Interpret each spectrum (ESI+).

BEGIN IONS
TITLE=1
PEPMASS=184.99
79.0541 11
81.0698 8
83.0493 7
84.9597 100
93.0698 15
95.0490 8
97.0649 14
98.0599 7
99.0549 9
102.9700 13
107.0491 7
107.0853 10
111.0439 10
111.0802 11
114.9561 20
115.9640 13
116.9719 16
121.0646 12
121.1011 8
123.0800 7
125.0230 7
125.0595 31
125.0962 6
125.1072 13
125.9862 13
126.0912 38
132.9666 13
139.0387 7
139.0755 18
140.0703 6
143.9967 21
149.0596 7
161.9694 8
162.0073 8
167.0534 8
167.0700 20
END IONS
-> Small ions: 125.0230 C6H5O3+. No formula scored well. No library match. Retention time: 100 s.

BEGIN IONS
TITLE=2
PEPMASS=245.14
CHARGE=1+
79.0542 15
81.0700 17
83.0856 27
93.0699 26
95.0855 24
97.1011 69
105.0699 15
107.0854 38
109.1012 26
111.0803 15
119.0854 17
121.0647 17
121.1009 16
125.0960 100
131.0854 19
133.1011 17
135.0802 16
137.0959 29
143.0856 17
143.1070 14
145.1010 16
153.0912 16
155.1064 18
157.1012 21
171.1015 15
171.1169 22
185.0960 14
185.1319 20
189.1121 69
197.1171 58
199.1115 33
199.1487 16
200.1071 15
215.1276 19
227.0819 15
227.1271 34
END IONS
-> Small ions: 171.1169 C13H15+, 171.1015 C9H15O3+, 155.1064 C9H15O2+, 153.0912 C9H13O2+, 137.0959 C9H13O+, 125.0960 C8H13O+, 111.0803 C7H11O+, 109.1012 C8H13+, 107.0854 C8H11+, 97.1011 C7H13+, 95.0855 C7H11+, 93.0699 C7H9+, 83.0856 C6H11+, 81.0700 C6H9+, 79.0542 C6H7+. No formula scored well. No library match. Retention time: 298 s.

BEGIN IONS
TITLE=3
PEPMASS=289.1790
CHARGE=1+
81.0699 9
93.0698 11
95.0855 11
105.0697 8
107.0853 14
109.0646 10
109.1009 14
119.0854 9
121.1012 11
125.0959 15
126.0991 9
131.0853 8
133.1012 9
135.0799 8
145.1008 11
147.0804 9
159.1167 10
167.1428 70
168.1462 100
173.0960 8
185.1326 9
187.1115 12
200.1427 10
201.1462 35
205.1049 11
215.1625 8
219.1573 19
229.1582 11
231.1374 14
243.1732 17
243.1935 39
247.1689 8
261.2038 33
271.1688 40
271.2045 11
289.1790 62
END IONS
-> Small ions: 167.1428 C11H19O+, 159.1167 C12H15+, 131.0853 C10H11+, 125.0959 C8H13O+, 119.0854 C9H11+, 109.1009 C8H13+, 109.0646 C7H9O+, 107.0853 C8H11+, 105.0697 C8H9+, 95.0855 C7H11+, 93.0698 C7H9+, 81.0699 C6H9+. No formula scored well. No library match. Retention time: 592 s.

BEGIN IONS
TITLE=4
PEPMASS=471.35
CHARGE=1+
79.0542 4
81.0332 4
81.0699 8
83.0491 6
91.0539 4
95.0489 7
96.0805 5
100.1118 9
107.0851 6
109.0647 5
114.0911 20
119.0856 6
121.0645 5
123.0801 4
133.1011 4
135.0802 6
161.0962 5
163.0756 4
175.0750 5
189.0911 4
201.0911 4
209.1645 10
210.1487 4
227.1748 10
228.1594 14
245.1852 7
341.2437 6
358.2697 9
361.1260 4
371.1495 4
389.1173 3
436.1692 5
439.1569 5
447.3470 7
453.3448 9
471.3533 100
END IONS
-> Small ions: 123.0801 C8H11O+, 121.0645 C8H9O+, 119.0856 C9H11+, 114.0911 C6H12NO+, 109.0647 C7H9O+, 107.0851 C8H11+, 100.1118 C6H14N+, 96.0805 C6H10N+, 95.0489 C6H7O+, 91.0539 C7H7+, 83.0491 C5H7O+, 81.0699 C6H9+, 81.0332 C5H5O+, 79.0542 C6H7+. Often a marker: 91.0539 (benzyl or tropylium); isomers are possible. No formula scored well. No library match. Retention time: 237 s.

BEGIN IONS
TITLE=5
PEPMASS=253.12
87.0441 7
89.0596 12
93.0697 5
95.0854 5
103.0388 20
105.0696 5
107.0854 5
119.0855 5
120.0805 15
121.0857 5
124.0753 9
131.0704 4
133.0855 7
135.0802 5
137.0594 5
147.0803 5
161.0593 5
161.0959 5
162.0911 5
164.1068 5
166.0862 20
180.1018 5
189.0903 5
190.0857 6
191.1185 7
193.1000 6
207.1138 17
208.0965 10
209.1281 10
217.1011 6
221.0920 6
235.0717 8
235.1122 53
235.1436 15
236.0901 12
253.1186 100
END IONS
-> Small ions: 166.0862 C9H12NO2+, 164.1068 C10H14NO+, 137.0594 C8H9O2+, 131.0704 C6H11O3+, 120.0805 C8H10N+, 119.0855 C9H11+, 107.0854 C8H11+, 105.0696 C8H9+, 103.0388 C4H7O3+, 95.0854 C7H11+, 93.0697 C7H9+, 89.0596 C4H9O2+, 87.0441 C4H7O2+. Often a marker: 120.0805 (phenylalanine immonium), 89.0596 (polyethylene glycol unit); isomers are possible. No formula scored well. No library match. Retention time: 136 s.

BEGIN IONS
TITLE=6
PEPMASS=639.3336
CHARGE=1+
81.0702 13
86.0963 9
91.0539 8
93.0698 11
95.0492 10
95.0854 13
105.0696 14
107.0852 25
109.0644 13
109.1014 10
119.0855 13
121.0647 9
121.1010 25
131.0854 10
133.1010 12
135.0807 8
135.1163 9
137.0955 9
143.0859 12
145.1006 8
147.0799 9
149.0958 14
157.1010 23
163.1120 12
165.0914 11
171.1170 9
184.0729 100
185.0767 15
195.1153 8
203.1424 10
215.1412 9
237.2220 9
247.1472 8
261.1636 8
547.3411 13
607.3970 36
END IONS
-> Small ions: 171.1170 C13H15+, 157.1010 C12H13+, 149.0958 C10H13O+, 147.0799 C10H11O+, 137.0955 C9H13O+, 135.1163 C10H15+, 131.0854 C10H11+, 121.0647 C8H9O+, 119.0855 C9H11+, 109.1014 C8H13+, 109.0644 C7H9O+, 107.0852 C8H11+, 105.0696 C8H9+, 95.0854 C7H11+, 95.0492 C6H7O+, 93.0698 C7H9+, 91.0539 C7H7+, 86.0963 C5H12N+, 81.0702 C6H9+. No formula scored well. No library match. Retention time: 624 s.

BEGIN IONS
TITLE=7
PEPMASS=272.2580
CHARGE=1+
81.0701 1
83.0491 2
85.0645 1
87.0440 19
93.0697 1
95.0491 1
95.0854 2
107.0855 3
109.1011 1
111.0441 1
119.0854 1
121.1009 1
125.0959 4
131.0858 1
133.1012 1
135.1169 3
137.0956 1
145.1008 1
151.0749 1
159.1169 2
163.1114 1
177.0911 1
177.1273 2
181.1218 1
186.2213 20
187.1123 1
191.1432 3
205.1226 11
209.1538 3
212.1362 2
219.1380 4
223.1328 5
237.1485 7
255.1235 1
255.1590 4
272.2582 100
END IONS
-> Small ions: 87.0440 C4H7O2+. No formula scored well. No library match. Retention time: 475 s.

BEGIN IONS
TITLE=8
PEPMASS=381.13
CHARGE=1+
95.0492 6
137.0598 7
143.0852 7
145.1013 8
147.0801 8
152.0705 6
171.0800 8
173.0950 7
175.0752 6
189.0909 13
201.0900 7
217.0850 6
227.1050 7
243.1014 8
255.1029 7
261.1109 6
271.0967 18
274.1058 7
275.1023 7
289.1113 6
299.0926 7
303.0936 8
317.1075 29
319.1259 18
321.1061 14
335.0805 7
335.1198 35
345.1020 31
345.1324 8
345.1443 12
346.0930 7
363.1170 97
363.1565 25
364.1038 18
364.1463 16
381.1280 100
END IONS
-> Small ions: 152.0705 C8H10NO2+, 143.0852 C11H11+, 137.0598 C8H9O2+, 95.0492 C6H7O+. No formula scored well. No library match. Retention time: 118 s.

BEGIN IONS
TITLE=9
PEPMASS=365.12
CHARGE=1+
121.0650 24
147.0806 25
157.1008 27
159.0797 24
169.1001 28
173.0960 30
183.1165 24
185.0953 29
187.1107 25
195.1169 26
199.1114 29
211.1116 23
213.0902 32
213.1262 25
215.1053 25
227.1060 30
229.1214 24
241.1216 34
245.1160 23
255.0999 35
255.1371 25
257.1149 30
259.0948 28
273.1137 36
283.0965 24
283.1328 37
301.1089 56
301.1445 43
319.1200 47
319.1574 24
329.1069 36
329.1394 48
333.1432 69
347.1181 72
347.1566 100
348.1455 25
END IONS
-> Small ions: 157.1008 C12H13+, 121.0650 C8H9O+. No formula scored well. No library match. Retention time: 225 s.

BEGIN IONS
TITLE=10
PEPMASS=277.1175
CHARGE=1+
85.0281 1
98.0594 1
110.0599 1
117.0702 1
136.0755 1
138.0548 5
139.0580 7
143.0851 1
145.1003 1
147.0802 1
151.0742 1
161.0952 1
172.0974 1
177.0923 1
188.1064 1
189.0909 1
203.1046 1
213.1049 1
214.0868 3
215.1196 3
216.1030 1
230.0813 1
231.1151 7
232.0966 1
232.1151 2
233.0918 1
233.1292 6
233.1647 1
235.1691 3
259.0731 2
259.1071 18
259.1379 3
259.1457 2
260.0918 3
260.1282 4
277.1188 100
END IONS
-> Small ions: 143.0851 C11H11+, 138.0548 C7H8NO2+, 136.0755 C8H10NO+, 117.0702 C9H9+, 110.0599 C6H8NO+, 85.0281 C4H5O2+. No formula scored well. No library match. Retention time: 85 s.

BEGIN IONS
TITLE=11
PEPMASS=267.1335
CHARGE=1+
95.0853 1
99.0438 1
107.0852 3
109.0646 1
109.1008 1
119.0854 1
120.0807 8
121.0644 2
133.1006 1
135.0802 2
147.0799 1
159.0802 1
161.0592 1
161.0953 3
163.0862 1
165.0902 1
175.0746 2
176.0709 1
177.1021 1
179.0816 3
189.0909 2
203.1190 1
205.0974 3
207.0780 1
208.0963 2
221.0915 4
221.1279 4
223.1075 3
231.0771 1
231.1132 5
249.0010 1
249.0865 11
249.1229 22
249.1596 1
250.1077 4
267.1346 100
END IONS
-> Small ions: 147.0799 C10H11O+, 121.0644 C8H9O+, 120.0807 C8H10N+, 119.0854 C9H11+, 109.1008 C8H13+, 109.0646 C7H9O+, 107.0852 C8H11+, 99.0438 C5H7O2+, 95.0853 C7H11+. Often a marker: 120.0807 (phenylalanine immonium); isomers are possible. No formula scored well. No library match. Retention time: 76 s.

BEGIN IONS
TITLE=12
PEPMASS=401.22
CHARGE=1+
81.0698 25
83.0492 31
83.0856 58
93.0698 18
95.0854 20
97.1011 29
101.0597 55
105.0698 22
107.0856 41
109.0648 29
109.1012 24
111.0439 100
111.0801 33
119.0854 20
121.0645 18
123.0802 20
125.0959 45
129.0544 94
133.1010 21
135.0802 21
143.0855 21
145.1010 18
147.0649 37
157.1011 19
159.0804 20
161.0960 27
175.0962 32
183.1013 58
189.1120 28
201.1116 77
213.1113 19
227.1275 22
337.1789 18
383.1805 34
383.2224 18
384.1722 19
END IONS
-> Possibly a dimer of the ion at 201.1116. Small ions: 157.1011 C12H13+, 147.0649 C6H11O4+, 143.0855 C11H11+, 129.0544 C6H9O3+, 125.0959 C8H13O+, 123.0802 C8H11O+, 121.0645 C8H9O+, 119.0854 C9H11+, 111.0801 C7H11O+, 111.0439 C6H7O2+, 109.1012 C8H13+, 109.0648 C7H9O+, 107.0856 C8H11+, 105.0698 C8H9+, 101.0597 C5H9O2+, 97.1011 C7H13+, 95.0854 C7H11+, 93.0698 C7H9+, 83.0856 C6H11+, 83.0492 C5H7O+, 81.0698 C6H9+. No formula scored well. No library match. Retention time: 446 s.

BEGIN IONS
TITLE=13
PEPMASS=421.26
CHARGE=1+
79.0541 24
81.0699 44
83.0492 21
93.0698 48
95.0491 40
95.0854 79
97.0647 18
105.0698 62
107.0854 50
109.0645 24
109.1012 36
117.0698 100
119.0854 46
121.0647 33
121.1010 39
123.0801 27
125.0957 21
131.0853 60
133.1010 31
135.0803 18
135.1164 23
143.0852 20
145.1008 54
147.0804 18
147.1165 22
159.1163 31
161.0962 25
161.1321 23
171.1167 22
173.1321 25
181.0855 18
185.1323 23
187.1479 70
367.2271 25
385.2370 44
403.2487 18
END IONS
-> Small ions: 173.1321 C13H17+, 171.1167 C13H15+, 161.1321 C12H17+, 159.1163 C12H15+, 147.1165 C11H15+, 143.0852 C11H11+, 135.1164 C10H15+, 131.0853 C10H11+, 125.0957 C8H13O+, 123.0801 C8H11O+, 121.0647 C8H9O+, 119.0854 C9H11+, 117.0698 C9H9+, 109.1012 C8H13+, 109.0645 C7H9O+, 107.0854 C8H11+, 105.0698 C8H9+, 97.0647 C6H9O+, 95.0854 C7H11+, 95.0491 C6H7O+, 93.0698 C7H9+, 83.0492 C5H7O+, 81.0699 C6H9+, 79.0541 C6H7+. No formula scored well. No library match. Retention time: 590 s.

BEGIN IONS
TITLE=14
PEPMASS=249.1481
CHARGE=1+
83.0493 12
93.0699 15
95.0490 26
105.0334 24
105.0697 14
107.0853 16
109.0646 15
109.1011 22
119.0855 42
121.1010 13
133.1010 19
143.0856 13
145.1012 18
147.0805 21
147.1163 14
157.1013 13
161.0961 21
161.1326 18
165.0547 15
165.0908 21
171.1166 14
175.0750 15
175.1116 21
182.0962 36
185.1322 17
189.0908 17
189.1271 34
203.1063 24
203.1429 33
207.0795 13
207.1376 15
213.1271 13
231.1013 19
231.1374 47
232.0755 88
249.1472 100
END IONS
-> Small ions: 171.1166 C13H15+, 165.0908 C10H13O2+, 161.1326 C12H17+, 157.1013 C12H13+, 147.1163 C11H15+, 143.0856 C11H11+, 119.0855 C9H11+, 109.1011 C8H13+, 109.0646 C7H9O+, 107.0853 C8H11+, 105.0697 C8H9+, 95.0490 C6H7O+, 93.0699 C7H9+, 83.0493 C5H7O+. No formula scored well. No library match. Retention time: 451 s.

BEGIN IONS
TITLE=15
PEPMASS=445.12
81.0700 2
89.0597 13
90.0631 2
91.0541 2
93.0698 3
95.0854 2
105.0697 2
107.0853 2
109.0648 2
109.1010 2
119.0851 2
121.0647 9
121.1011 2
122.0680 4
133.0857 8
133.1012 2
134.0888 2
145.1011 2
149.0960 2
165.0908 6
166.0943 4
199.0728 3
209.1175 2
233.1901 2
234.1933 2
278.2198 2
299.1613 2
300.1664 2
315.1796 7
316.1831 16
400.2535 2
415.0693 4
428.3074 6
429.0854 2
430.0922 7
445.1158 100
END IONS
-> Small ions: 165.0908 C10H13O2+, 149.0960 C10H13O+, 121.0647 C8H9O+, 119.0851 C9H11+, 109.1010 C8H13+, 109.0648 C7H9O+, 107.0853 C8H11+, 105.0697 C8H9+, 95.0854 C7H11+, 93.0698 C7H9+, 91.0541 C7H7+, 89.0597 C4H9O2+, 81.0700 C6H9+. Often a marker: 89.0597 (polyethylene glycol unit); isomers are possible. No formula scored well. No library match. Retention time: 624 s.

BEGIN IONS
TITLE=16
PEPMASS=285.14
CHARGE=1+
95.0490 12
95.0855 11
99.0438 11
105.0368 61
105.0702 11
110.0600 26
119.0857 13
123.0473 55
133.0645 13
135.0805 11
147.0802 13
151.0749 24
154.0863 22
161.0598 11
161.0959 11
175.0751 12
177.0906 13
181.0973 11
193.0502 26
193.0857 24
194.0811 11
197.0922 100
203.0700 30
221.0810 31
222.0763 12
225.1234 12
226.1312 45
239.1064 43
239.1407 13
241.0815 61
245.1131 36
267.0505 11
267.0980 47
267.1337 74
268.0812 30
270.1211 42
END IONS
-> Small ions: 154.0863 C8H12NO2+, 119.0857 C9H11+, 105.0702 C8H9+, 99.0438 C5H7O2+, 95.0855 C7H11+. No formula scored well. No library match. Retention time: 93 s.
